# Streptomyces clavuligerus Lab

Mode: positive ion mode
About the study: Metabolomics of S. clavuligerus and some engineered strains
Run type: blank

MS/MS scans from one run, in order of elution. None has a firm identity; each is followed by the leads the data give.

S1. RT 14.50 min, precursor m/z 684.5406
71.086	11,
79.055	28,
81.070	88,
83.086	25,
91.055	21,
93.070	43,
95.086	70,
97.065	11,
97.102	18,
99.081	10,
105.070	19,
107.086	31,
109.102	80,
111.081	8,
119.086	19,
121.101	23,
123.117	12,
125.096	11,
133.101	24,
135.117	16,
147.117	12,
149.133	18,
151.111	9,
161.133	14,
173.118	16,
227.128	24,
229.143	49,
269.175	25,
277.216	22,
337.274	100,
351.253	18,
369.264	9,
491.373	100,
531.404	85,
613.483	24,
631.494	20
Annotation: Formula candidates: C39H74NO8+ 0.75. If right, neutral C39H73NO8, [M+H]+. Under C39H74NO8+: fragment formulas: 631.494 C39H67O6+, 613.483 C39H65O5+, 369.264 C21H37O5+, 351.253 C21H35O4+, 337.274 C21H37O3+, 277.216 C18H29O2+, 269.175 C15H25O4+, 229.143 C12H21O4+, 227.128 C12H19O4+, 173.118 C9H17O3+, 161.133 C12H17+, 151.111 C10H15O+, 149.133 C11H17+, 147.117 C11H15+, 135.117 C10H15+, 133.101 C10H13+, 125.096 C8H13O+, 123.117 C9H15+, 121.101 C9H13+, 119.086 C9H11+, 111.081 C7H11O+, 109.102 C8H13+, 107.086 C8H11+, 105.070 C8H9+, 99.081 C6H11O+, 97.102 C7H13+, 97.065 C6H9O+, 95.086 C7H11+, 93.070 C7H9+, 91.055 C7H7+, 83.086 C6H11+, 81.070 C6H9+, 79.055 C6H7+, 71.086 C5H11+.

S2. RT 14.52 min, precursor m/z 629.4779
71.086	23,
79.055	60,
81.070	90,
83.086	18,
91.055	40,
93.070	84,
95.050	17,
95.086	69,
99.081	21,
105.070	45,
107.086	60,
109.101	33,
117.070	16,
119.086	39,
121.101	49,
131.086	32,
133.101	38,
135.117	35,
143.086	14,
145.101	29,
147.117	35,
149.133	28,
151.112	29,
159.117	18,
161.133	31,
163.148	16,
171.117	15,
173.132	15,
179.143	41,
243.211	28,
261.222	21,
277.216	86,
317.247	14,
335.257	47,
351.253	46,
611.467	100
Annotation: Ion formula probably C39H65O6+.
Assigned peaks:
- 71.086 = C5H11+
- 79.055 = C6H7+
- 81.070 = C6H9+
- 83.086 = C6H11+
- 91.055 = C7H7+
- 93.070 = C7H9+
- 95.050 = C6H7O+
- 95.086 = C7H11+
- 99.081 = C6H11O+
- 105.070 = C8H9+
- 107.086 = C8H11+
- 109.101 = C8H13+
- 117.070 = C9H9+
- 119.086 = C9H11+
- 121.101 = C9H13+
- 131.086 = C10H11+
- 133.101 = C10H13+
- 135.117 = C10H15+
- 143.086 = C11H11+
- 145.101 = C11H13+
- 147.117 = C11H15+
- 149.133 = C11H17+
- 151.112 = C10H15O+
- 159.117 = C12H15+
- 161.133 = C12H17+
- 163.148 = C12H19+
- 171.117 = C13H15+
- 173.132 = C13H17+
- 179.143 = C12H19O+
- 243.211 = C18H27+
- 261.222 = C18H29O+
- 277.216 = C18H29O2+
- 317.247 = C21H33O2+
- 335.257 = C21H35O3+
- 351.253 = C21H35O4+
- 611.467 = C39H63O5+ loss of H2O

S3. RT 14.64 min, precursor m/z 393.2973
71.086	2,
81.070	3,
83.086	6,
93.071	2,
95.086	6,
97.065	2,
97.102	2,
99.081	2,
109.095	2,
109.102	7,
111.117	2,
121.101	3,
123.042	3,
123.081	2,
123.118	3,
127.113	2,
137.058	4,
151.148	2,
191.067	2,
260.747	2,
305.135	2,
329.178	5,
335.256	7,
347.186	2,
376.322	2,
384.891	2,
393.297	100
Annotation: Ion formula probably C22H42NaO4+. The call may need more than this one scan. Confidence 0.64.
Assigned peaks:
- 71.086 = C5H11+
- 81.070 = C6H9+
- 83.086 = C6H11+
- 93.071 = C7H9+
- 95.086 = C7H11+
- 97.065 = C6H9O+
- 97.102 = C7H13+
- 99.081 = C6H11O+
- 109.102 = C8H13+
- 111.117 = C8H15+
- 121.101 = C9H13+
- 123.042 = C5H8NaO2+
- 123.081 = C8H11O+
- 123.118 = C9H15+
- 127.113 = C8H15O+
- 137.058 = C6H10NaO2+
- 151.148 = C11H19+
- 335.256 = C19H36NaO3+ loss of C3H6O
- 393.297 = precursor

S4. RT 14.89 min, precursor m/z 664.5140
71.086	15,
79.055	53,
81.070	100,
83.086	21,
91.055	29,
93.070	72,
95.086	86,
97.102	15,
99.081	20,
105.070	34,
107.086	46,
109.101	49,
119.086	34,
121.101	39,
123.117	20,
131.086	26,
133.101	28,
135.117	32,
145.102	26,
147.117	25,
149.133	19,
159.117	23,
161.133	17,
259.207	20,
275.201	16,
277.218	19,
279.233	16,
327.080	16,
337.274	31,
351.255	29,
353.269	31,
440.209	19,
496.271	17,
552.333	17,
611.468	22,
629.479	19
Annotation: Ion formula probably C39H70NO7+. Confidence 0.52.
Assigned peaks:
- 71.086 = C5H11+
- 79.055 = C6H7+
- 81.070 = C6H9+
- 83.086 = C6H11+
- 91.055 = C7H7+
- 93.070 = C7H9+
- 95.086 = C7H11+
- 97.102 = C7H13+
- 99.081 = C6H11O+
- 105.070 = C8H9+
- 107.086 = C8H11+
- 109.101 = C8H13+
- 119.086 = C9H11+
- 121.101 = C9H13+
- 123.117 = C9H15+
- 131.086 = C10H11+
- 133.101 = C10H13+
- 135.117 = C10H15+
- 145.102 = C11H13+
- 147.117 = C11H15+
- 149.133 = C11H17+
- 159.117 = C12H15+
- 161.133 = C12H17+
- 259.207 = C18H27O+
- 275.201 = C18H27O2+
- 279.233 = C18H31O2+
- 337.274 = C21H37O3+
- 351.255 = C24H33NO+•
- 353.269 = C21H37O4+
- 611.468 = C39H63O5+ loss of 2 H2O + NH3
- 629.479 = C39H65O6+ loss of H2O + NH3

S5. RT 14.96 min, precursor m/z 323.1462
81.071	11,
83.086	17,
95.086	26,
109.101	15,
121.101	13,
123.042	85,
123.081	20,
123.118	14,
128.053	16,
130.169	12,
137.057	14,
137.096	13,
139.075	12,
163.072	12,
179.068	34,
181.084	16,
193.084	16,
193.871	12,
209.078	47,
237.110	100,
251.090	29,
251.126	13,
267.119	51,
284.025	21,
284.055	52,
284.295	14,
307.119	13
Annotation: Ion formula probably C15H24NaO6+. This ion alone may not settle the call. Confidence 0.90.
Assigned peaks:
- 81.071 = C6H9+
- 83.086 = C6H11+
- 95.086 = C7H11+
- 109.101 = C8H13+
- 121.101 = C9H13+
- 123.042 = C5H8NaO2+
- 123.081 = C8H11O+
- 123.118 = C9H15+
- 137.057 = C6H10NaO2+
- 137.096 = C9H13O+
- 139.075 = C8H11O2+
- 163.072 = C8H12NaO2+
- 179.068 = C8H12NaO3+
- 181.084 = C8H14NaO3+
- 193.084 = C9H14NaO3+
- 209.078 = C9H14NaO4+
- 237.110 = C11H18NaO4+ loss of C4H6O2
- 251.090 = C11H16NaO5+ loss of C4H8O
- 251.126 = C12H20NaO4+ loss of C3H4O2

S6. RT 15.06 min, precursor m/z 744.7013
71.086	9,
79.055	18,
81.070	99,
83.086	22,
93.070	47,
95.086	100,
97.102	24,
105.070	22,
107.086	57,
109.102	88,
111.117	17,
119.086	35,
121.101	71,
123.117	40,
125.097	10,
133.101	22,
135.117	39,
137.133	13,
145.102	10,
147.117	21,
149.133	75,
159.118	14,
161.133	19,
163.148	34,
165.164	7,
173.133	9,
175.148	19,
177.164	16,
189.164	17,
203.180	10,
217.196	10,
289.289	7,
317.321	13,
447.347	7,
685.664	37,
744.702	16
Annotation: Formula candidates: C52H90NO+ 0.78. If right, neutral C52H86O, [M+NH4]+. Under C52H90NO+: main product ions: 685.664 C50H85+, 317.321 C23H41+, 289.289 C21H37+, 217.196 C16H25+, 203.180 C15H23+, 189.164 C14H21+, 177.164 C13H21+, 175.148 C13H19+, 173.133 C13H17+, 165.164 C12H21+, 163.148 C12H19+, 161.133 C12H17+, 159.118 C12H15+, 149.133 C11H17+, 147.117 C11H15+, 145.102 C11H13+, 137.133 C10H17+, 135.117 C10H15+, 133.101 C10H13+, 125.097 C8H13O+, 123.117 C9H15+, 121.101 C9H13+, 119.086 C9H11+, 111.117 C8H15+, 109.102 C8H13+, 107.086 C8H11+, 105.070 C8H9+, 97.102 C7H13+, 95.086 C7H11+, 93.070 C7H9+, 83.086 C6H11+, 81.070 C6H9+, 79.055 C6H7+, 71.086 C5H11+.

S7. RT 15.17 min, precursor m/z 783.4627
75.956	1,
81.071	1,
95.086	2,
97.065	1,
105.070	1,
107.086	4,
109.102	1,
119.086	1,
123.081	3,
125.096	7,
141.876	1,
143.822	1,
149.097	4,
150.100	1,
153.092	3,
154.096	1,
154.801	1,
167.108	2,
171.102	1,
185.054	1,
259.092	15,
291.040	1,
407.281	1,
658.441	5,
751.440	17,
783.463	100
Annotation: Losses from the precursor: CH4O to 751.440. Fragments with one fitting formula: 171.102 C9H15O3+, 167.108 C10H15O2+, 125.096 C8H13O+, 119.086 C9H11+, 107.086 C8H11+, 105.070 C8H9+, 97.065 C6H9O+, 95.086 C7H11+, 81.071 C6H9+.

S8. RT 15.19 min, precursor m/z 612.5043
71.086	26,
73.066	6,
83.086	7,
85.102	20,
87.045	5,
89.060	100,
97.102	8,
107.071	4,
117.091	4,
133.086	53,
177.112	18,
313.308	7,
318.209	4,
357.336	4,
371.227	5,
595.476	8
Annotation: [M+NH4]+ of C32H66O9; a weak lead is CCCCCCCCCCCCCCCCOCCOCCOCCOCCOCCOCCOCCOCCO or something close to it. Likely class: Organooxygen compounds. Confidence 0.53.
Structure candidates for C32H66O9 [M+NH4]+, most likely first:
- CCCCCCCCCCCCCCCCOCCOCCOCCOCCOCCOCCOCCOCCO 53%
- not listed 47%
Assigned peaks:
- 71.086 = C5H11+
- 73.066 = C4H9O+
- 83.086 = C6H11+
- 85.102 = C6H13+
- 87.045 = C4H7O2+
- 97.102 = C7H13+
- 107.071 = C4H11O3+
- 117.091 = C6H13O2+
- 371.227 = C16H35O9+
